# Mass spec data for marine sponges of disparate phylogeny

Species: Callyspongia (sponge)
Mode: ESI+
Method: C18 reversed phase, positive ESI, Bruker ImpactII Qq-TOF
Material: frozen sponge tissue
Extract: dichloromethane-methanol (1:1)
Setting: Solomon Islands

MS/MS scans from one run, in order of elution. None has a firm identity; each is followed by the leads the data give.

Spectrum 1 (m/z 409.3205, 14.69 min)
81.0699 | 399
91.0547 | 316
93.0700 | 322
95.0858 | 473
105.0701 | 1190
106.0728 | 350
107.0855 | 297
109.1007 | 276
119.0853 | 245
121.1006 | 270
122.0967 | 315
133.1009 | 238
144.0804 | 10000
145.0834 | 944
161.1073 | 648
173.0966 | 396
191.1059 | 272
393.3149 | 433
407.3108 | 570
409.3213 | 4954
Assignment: Likely formula C27H40N2O ([M+H]+, ion C27H41N2O+). Estimated probability 0.83.
Peak formulas, by exact mass: 409.3213: C27H41N2O+ (precursor); 161.1073: C10H13N2+; 144.0804: C10H10N+; 105.0701: C8H9+; 95.0858: C7H11+

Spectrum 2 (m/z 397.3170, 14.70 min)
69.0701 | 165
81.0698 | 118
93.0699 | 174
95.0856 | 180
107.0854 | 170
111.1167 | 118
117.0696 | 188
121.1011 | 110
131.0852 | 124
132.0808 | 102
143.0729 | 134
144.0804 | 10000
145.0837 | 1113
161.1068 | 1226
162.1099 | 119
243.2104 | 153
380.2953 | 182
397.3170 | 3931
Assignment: Low-mass fragments fit 161.1068 C10H13N2+, 144.0804 C10H10N+. Formula candidates: C21H41N4O3+ 0.33.

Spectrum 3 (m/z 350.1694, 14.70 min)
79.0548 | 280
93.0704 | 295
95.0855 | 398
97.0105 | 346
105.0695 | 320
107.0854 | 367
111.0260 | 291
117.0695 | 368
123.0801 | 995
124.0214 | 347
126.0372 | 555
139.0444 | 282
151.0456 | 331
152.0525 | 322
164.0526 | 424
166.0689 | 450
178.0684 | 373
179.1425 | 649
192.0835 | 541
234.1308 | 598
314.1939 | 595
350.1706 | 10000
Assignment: Precursor loses HCl to 314.1939. Low-mass fragments fit 117.0695 C9H9+, 107.0854 C8H11+, 105.0695 C8H9+, 95.0855 C7H11+, 93.0704 C7H9+, 79.0548 C6H7+.

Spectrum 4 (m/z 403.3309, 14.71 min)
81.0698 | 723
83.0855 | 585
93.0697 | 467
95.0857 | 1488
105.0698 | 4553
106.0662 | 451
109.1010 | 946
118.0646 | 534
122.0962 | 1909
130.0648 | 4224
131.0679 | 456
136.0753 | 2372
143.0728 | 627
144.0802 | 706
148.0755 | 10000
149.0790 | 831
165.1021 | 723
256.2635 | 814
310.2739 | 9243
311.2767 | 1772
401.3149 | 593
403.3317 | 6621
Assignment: Low-mass fragments fit 144.0802 C10H10N+, 130.0648 C9H8N+, 122.0962 C8H12N+, 118.0646 C8H8N+, 109.1010 C8H13+, 105.0698 C8H9+, 95.0857 C7H11+, 83.0855 C6H11+, 81.0698 C6H9+. Often a marker: 130.0648 (indole methylene); isomers are possible. Formula candidates: C25H43N2O2+ 0.49.

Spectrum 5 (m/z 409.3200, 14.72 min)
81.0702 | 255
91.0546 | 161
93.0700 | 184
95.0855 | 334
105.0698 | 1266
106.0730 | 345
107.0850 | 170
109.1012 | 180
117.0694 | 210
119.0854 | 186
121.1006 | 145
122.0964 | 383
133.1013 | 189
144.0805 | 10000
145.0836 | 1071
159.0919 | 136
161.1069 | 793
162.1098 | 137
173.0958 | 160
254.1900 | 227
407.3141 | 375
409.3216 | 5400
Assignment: Likely formula C27H40N2O ([M+H]+, ion C27H41N2O+). Class: Indoles and derivatives. Estimated probability 0.82.
Peak formulas, by exact mass: 161.1069: C10H13N2+; 144.0805: C10H10N+; 105.0698: C8H9+

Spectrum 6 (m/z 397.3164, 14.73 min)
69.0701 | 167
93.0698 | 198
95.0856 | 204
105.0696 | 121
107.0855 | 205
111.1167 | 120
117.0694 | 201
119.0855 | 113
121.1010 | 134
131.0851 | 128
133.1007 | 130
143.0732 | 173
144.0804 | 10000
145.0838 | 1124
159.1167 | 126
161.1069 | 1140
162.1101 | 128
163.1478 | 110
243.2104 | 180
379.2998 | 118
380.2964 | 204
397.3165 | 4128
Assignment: Low-mass fragments fit 161.1069 C10H13N2+, 144.0804 C10H10N+. Formula candidates: C21H41N4O3+ 0.16.

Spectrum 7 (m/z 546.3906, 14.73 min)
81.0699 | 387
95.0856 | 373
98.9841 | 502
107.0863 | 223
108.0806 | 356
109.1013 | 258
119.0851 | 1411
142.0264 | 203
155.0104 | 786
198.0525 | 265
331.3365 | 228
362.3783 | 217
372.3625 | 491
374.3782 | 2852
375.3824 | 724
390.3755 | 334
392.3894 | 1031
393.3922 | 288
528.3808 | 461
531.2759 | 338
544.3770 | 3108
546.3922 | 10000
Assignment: Precursor loses H2O to 528.3808. Low-mass fragments fit 119.0851 C9H11+, 109.1013 C8H13+, 108.0806 C7H10N+, 107.0863 C8H11+, 95.0856 C7H11+, 81.0699 C6H9+.

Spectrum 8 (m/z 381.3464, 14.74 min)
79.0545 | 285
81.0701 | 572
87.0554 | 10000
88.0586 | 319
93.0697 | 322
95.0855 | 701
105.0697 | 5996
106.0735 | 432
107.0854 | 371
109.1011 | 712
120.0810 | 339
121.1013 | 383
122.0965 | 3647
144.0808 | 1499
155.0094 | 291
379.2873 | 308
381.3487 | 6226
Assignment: Formula candidates: C23H45N2O2+ 0.85. If right, neutral C23H44N2O2, [M+H]+. Under C23H45N2O2+: fragments: 144.0808 C10H10N+, 122.0965 C8H12N+, 109.1011 C8H13+, 105.0697 C8H9+, 95.0855 C7H11+, 87.0554 C3H7N2O+, 81.0701 C6H9+.

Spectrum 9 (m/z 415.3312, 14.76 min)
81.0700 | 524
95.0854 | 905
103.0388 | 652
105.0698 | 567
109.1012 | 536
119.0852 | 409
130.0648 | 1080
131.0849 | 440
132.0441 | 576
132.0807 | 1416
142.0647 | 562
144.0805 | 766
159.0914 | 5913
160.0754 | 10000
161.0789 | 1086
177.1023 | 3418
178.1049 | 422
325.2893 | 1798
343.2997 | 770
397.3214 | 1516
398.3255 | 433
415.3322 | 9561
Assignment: Likely C16 0 N-Acyl Serotonin, CCCCCCCCCCCCCCCC(=O)NCCc1c[nH]c2ccc(O)cc12 or a close isomer (C26H42N2O2, [M+H]+). Class: Indoles and derivatives. Estimated probability 0.89.
Chance of each structure for C26H42N2O2 [M+H]+: C16 0 N-Acyl Serotonin, CCCCCCCCCCCCCCCC(=O)NCCc1c[nH]c2ccc(O)cc12 38%; N-[2-(1-hydroxyindol-3-yl)ethyl]hexadecanamide, CCCCCCCCCCCCCCCC(=O)NCCc1cn(O)c2ccccc12 6%; not listed 56%
Peak formulas, by exact mass: 415.3322: C26H43N2O2+ (precursor); 397.3214: C26H41N2O+ (loss of H2O); 343.2997: C24H39O+ (loss of C2H4N2O); 325.2893: C24H37+ (loss of C2H6N2O2); 177.1023: C10H13N2O+; 160.0754: C10H10NO+; 159.0914: C10H11N2+; 144.0805: C10H10N+; 142.0647: C10H8N+; 132.0807: C9H10N+; 132.0441: C8H6NO+; 131.0849: C10H11+; 130.0648: C9H8N+; 119.0852: C9H11+; 109.1012: C8H13+; 105.0698: C8H9+; 95.0854: C7H11+; 81.0700: C6H9+

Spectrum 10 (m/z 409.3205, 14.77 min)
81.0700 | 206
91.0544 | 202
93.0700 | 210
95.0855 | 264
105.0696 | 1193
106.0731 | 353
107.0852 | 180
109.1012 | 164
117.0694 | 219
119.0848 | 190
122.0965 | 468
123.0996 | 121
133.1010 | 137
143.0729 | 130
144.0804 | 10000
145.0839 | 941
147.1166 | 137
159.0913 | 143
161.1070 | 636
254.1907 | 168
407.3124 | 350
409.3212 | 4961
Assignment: Likely formula C27H40N2O ([M+H]+, ion C27H41N2O+). Class: Indoles and derivatives. Estimated probability 0.82.
Peak formulas, by exact mass: 409.3212: C27H41N2O+ (precursor); 161.1070: C10H13N2+; 144.0804: C10H10N+; 122.0965: C8H12N+; 105.0696: C8H9+

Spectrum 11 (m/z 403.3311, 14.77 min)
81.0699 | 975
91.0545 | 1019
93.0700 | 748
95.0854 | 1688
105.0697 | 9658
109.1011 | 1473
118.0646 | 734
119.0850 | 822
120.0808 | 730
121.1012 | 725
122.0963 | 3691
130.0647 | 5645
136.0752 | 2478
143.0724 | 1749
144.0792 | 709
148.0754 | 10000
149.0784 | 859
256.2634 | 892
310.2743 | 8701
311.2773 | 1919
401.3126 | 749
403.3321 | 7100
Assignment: Formula candidates: C25H43N2O2+ 0.50. If right, neutral C25H42N2O2, [M+H]+. Under C25H43N2O2+: assigned ions: 310.2743 C19H36NO2+, 256.2634 C16H34NO+, 148.0754 C9H10NO+, 136.0752 C8H10NO+, 130.0647 C9H8N+, 122.0963 C8H12N+, 121.1012 C9H13+, 120.0808 C8H10N+, 119.0850 C9H11+, 118.0646 C8H8N+, 109.1011 C8H13+, 105.0697 C8H9+, 95.0854 C7H11+, 93.0700 C7H9+, 91.0545 C7H7+, 81.0699 C6H9+.

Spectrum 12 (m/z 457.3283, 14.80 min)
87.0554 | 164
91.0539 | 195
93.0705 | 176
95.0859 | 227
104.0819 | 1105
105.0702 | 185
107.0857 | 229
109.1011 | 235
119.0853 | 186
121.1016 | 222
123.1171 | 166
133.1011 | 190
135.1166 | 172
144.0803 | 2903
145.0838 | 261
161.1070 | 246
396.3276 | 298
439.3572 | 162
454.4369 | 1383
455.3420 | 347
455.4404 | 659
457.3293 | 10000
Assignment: Low-mass fragments fit 161.1070 C10H13N2+, 144.0803 C10H10N+, 135.1166 C10H15+, 133.1011 C10H13+, 123.1171 C9H15+, 121.1016 C9H13+, 119.0853 C9H11+, 109.1011 C8H13+, 107.0857 C8H11+, 105.0702 C8H9+, 104.0819 C3H10N3O+, 95.0859 C7H11+, 93.0705 C7H9+, 91.0539 C7H7+, 87.0554 C3H7N2O+.

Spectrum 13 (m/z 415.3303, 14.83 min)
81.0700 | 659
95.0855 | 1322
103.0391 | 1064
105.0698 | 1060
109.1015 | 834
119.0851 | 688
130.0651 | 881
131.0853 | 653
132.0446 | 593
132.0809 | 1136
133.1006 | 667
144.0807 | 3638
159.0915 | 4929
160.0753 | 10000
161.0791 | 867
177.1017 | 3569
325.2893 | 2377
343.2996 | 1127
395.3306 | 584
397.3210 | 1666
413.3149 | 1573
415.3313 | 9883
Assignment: Likely C16 0 N-Acyl Serotonin, CCCCCCCCCCCCCCCC(=O)NCCc1c[nH]c2ccc(O)cc12 or a close isomer (C26H42N2O2, [M+H]+). Estimated probability 0.87.
Chance of each structure for C26H42N2O2 [M+H]+: C16 0 N-Acyl Serotonin, CCCCCCCCCCCCCCCC(=O)NCCc1c[nH]c2ccc(O)cc12 37%; N-[2-(1-hydroxyindol-3-yl)ethyl]hexadecanamide, CCCCCCCCCCCCCCCC(=O)NCCc1cn(O)c2ccccc12 6%; not listed 57%
Peak formulas, by exact mass: 415.3313: C26H43N2O2+ (precursor); 397.3210: C26H41N2O+ (loss of H2O); 343.2996: C24H39O+ (loss of C2H4N2O); 325.2893: C24H37+ (loss of C2H6N2O2); 177.1017: C10H13N2O+; 160.0753: C10H10NO+; 159.0915: C10H11N2+; 144.0807: C10H10N+; 133.1006: C10H13+; 132.0809: C9H10N+; 132.0446: C8H6NO+; 131.0853: C10H11+; 130.0651: C9H8N+; 119.0851: C9H11+; 109.1015: C8H13+; 105.0698: C8H9+; 95.0855: C7H11+; 81.0700: C6H9+

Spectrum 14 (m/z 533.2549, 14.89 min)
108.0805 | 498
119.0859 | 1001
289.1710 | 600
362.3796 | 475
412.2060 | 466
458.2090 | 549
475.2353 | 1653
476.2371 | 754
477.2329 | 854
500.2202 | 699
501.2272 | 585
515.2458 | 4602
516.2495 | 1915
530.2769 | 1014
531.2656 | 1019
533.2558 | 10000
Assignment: Likely formula C33H32N4O3 ([M+H]+, ion C33H33N4O3+). A better scan would help confirm this. Estimated probability 0.70.
Peak formulas, by exact mass: 533.2558: C33H33N4O3+ (precursor); 515.2458: C33H31N4O2+ (loss of H2O); 501.2272: C32H29N4O2+ (loss of CH4O); 500.2202: C32H28N4O2+•; 475.2353: C32H31N2O2+ (loss of CH2N2O); 458.2090: C32H28NO2+ (loss of CH5N3O); 412.2060: C31H26N+; 289.1710: C20H21N2+; 119.0859: C9H11+; 108.0805: C7H10N+

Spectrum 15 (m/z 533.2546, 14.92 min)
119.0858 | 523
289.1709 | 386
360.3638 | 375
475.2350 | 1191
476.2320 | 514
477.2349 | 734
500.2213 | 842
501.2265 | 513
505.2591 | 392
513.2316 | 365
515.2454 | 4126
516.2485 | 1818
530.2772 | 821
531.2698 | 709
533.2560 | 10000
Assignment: Likely formula C33H32N4O3 ([M+H]+, ion C33H33N4O3+). Class: Tetrapyrroles and derivatives. A better scan would help confirm this. Estimated probability 0.70.
Peak formulas, by exact mass: 533.2560: C33H33N4O3+ (precursor); 515.2454: C33H31N4O2+ (loss of H2O); 505.2591: C32H33N4O2+ (loss of CO); 501.2265: C32H29N4O2+ (loss of CH4O); 500.2213: C32H28N4O2+•; 476.2320: C31H30N3O2+ (loss of C2H3NO); 475.2350: C32H31N2O2+ (loss of CH2N2O); 289.1709: C20H21N2+; 119.0858: C9H11+
